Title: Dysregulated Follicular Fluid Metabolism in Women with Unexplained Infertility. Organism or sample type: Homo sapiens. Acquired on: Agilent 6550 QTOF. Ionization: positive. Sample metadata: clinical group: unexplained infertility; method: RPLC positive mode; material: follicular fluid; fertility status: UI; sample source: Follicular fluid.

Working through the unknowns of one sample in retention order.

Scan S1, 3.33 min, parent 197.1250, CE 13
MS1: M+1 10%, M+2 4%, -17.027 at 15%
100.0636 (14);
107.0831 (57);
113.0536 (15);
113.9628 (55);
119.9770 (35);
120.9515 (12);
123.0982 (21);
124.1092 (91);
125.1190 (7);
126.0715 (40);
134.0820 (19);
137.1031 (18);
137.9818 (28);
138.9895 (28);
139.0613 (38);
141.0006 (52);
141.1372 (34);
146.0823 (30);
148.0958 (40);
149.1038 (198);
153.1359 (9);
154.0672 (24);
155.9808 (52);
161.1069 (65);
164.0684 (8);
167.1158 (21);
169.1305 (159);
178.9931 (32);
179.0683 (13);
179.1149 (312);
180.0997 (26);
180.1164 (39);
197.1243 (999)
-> Candidate ion formulas, none certain: C8H18N2NaO2+ (47% of fragment height). Neutral losses: H2O to 179.1149, CO to 169.1305. By mass alone: 141.1372 C8H17N2+.

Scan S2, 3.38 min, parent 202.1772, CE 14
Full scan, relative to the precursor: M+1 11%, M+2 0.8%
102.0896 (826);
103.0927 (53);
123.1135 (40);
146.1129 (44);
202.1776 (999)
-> Likely 4-Hydroxy-1-(2-hydroxyethyl)-2,2,6,6-tetramethylpiperidine, CC1(C)CC(O)CC(C)(C)N1CCO (C11H23NO2, [M+H]+).
Peaks: 202.1776 C11H24NO2+ (precursor); 102.0896 C5H12NO+
Chance of each structure for C11H23NO2 [M+H]+: 4-Hydroxy-1-(2-hydroxyethyl)-2,2,6,6-tetramethylpiperidine, CC1(C)CC(O)CC(C)(C)N1CCO: 71%; 1-(2-hydroxyethyl)-2,2,5,6-tetramethylpiperidin-4-ol, CC1C(O)CC(C)(C)N(CCO)C1C: 3%; none of these: 26%

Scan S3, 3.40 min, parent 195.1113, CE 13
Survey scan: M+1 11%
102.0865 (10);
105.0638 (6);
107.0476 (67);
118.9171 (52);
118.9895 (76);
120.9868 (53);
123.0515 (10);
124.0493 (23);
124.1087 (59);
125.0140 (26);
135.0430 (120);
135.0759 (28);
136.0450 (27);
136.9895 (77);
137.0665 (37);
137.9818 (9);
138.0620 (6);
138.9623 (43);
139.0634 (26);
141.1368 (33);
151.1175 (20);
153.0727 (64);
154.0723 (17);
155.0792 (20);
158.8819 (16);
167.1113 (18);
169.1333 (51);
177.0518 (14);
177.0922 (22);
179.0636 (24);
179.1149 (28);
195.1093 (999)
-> By mass alone: 124.0493 C5H6N3O+.

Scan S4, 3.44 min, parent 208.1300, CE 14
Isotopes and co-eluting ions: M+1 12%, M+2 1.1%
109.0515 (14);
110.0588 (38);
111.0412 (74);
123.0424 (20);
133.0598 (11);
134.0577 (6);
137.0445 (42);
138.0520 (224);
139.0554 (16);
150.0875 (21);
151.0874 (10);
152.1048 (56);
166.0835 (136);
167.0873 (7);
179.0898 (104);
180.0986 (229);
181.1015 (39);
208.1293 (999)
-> Neutral losses: C2H4 to 180.0986, C3H6 to 166.0835.

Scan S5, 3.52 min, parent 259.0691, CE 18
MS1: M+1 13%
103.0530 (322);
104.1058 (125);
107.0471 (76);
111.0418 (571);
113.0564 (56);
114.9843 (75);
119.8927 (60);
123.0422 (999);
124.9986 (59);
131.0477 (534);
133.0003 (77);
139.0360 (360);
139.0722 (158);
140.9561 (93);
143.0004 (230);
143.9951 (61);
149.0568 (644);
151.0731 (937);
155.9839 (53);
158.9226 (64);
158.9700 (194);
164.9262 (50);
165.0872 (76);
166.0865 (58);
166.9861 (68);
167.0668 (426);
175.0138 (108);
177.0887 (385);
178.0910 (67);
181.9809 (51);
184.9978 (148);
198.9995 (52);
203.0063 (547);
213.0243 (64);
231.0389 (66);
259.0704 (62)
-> Neutral losses: C4H8 to 203.0063. By mass alone: 104.1058 C5H14NO+, 103.0530 C8H7+.

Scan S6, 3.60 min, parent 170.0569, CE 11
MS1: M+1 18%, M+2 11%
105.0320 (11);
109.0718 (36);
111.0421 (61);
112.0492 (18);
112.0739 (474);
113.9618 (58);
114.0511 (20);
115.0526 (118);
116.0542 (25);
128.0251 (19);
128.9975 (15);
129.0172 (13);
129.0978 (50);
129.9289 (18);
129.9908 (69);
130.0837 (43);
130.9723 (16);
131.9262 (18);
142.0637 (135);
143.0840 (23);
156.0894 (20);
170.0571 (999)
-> By mass alone: 142.0637 C10H8N+, 115.0526 C9H7+.

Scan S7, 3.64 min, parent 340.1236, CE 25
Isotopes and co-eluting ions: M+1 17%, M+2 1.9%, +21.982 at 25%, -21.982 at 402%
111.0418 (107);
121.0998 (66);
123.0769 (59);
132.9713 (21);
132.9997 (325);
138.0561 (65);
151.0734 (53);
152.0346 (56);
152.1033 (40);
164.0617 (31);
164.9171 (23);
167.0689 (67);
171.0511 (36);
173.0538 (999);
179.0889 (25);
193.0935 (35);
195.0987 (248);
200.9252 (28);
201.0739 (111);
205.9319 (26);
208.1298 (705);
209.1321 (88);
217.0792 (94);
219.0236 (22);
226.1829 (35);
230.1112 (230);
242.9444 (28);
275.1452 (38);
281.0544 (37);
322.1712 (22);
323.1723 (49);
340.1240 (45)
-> By mass alone: 173.0538 C6H9N2O4+, 121.0998 C9H13+.

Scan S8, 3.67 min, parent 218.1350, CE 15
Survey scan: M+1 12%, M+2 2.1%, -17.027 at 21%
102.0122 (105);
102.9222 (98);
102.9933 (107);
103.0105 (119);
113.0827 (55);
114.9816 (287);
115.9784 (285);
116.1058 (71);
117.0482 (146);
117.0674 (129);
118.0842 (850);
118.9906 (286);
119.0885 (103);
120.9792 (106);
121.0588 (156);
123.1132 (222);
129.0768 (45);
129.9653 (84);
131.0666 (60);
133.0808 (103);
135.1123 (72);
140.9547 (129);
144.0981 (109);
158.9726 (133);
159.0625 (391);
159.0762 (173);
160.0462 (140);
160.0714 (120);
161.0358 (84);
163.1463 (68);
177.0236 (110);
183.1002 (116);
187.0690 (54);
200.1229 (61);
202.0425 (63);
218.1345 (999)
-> Neutral losses: C3H9N to 159.0625.

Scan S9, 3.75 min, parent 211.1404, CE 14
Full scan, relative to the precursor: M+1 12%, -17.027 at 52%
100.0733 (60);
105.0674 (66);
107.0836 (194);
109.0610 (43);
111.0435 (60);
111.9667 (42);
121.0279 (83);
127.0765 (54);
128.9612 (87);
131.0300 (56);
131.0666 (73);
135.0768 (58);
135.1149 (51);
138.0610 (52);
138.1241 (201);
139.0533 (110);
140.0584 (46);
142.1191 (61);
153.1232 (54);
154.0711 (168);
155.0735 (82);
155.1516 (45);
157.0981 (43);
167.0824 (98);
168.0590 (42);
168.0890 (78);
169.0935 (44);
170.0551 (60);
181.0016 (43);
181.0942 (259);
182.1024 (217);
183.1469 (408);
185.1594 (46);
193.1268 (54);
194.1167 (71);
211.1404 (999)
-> Neutral losses: C3H6 to 169.0935. By mass alone: 135.1149 C10H15+.

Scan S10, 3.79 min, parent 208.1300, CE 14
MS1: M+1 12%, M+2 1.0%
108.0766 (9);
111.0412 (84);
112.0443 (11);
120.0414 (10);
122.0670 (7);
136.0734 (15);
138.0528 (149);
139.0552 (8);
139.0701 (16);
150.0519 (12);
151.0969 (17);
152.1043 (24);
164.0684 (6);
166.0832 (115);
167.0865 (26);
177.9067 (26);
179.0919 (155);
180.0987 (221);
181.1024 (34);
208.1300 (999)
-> Neutral losses: C2H4 to 180.0987, C3H6 to 166.0832.

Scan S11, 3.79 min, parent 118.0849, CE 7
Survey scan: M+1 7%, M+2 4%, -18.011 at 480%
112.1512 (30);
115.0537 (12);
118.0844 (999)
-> The ion is C5H12NO2+. This scan alone may not settle the call.

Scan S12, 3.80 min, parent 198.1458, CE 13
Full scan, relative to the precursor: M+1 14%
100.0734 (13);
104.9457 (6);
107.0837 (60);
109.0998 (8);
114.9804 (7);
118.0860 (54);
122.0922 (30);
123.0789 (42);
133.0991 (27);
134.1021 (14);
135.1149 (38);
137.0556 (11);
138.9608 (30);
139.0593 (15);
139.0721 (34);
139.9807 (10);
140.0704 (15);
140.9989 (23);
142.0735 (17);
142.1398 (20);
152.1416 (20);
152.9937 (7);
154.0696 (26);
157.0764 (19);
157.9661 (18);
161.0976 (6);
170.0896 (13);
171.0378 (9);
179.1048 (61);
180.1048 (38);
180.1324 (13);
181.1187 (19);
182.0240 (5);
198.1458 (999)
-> Neutral losses: NH3 to 181.1187, CH2O2 to 152.1416, C3H9N to 139.0721, C3H9NO2 to 107.0837. By mass alone: 152.1416 C10H18N+, 135.1149 C10H15+, 118.0860 C5H12NO2+, 109.0998 C8H13+.

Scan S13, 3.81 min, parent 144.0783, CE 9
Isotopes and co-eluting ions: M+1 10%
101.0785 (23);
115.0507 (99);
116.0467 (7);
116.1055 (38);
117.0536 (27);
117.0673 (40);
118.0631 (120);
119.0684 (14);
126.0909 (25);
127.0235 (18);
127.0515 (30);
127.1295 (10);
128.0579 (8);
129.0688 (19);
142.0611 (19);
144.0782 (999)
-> Neutral losses: NH3 to 127.0515, HCN to 117.0673. By mass alone: 129.0688 C10H9+, 117.0536 C5H9O3+.

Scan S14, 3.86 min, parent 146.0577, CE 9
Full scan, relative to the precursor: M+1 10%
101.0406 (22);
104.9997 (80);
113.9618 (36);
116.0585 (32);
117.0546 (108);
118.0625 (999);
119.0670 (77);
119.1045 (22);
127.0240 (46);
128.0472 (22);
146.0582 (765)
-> Neutral losses: CO to 118.0625. By mass alone: 117.0546 C5H9O3+.

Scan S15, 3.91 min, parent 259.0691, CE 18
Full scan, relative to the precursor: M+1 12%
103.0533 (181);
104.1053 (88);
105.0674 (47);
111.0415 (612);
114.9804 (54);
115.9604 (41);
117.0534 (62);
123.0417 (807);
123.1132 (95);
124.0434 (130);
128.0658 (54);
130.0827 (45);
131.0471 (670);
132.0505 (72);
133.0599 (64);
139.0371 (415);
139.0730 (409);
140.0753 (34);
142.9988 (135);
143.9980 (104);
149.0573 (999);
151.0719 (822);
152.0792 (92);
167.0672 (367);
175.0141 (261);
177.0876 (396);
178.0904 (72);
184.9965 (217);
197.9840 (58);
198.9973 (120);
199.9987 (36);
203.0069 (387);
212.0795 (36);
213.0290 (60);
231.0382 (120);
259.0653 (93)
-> Neutral losses: C2H4 to 231.0382, C4H8 to 203.0069. By mass alone: 117.0534 C5H9O3+, 104.1053 C5H14NO+, 103.0533 C8H7+.

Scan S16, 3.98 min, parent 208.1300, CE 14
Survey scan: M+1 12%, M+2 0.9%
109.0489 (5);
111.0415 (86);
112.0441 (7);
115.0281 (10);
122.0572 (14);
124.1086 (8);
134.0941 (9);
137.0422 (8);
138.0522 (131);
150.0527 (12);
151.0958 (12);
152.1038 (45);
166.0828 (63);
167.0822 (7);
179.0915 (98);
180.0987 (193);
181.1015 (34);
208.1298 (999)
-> Neutral losses: C2H4 to 180.0987, C3H6 to 166.0828.
